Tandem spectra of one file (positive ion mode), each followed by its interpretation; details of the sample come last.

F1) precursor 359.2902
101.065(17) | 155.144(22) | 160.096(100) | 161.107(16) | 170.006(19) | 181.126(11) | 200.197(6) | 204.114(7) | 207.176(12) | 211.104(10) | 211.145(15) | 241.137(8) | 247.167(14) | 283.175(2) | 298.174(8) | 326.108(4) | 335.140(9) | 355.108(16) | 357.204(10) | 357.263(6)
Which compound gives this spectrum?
Small ions: 155.144 C10H19O+. Tentative formulas, best first: C19H39N2O4+ (score 0.10, explains 26%). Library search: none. Eluted at 272 s.

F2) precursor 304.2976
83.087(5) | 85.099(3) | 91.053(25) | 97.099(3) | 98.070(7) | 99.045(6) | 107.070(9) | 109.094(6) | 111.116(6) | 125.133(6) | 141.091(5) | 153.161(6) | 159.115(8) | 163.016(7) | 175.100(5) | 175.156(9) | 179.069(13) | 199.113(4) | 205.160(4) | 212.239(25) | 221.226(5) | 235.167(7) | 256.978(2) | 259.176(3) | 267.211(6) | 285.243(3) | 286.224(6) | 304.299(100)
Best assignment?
Ion formula probably C21H38N+. Eluted at 360 s.

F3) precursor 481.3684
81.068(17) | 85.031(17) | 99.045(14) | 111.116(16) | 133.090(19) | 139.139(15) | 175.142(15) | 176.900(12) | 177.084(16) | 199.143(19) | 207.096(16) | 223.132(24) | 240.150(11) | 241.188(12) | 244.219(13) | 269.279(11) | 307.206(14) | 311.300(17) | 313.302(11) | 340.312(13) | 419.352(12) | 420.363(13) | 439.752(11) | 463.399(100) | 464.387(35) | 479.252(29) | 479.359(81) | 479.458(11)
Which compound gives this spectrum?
Small ions: 111.116 C8H15+, 99.045 C5H7O2+. No confident formula. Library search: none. Eluted at 481 s.

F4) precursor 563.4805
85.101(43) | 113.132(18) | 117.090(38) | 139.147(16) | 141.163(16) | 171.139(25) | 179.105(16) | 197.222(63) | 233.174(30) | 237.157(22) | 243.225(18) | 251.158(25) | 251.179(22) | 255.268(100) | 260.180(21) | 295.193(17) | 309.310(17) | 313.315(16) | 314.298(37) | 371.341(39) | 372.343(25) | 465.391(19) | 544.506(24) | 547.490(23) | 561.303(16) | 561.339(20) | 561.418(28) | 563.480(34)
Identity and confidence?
Small ions: 171.139 C10H19O2+, 141.163 C10H21+, 139.147 C10H19+, 113.132 C8H17+, 85.101 C6H13+. No confident formula. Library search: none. Eluted at 539 s.

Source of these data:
Organism or sample type: Homo sapiens
Acquired on: maXis
Preparation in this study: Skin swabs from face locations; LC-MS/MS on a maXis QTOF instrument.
Treatment: Colgate facial cleanser
Material: facial skin swab
Time: day 14, 24 hours after use
Title: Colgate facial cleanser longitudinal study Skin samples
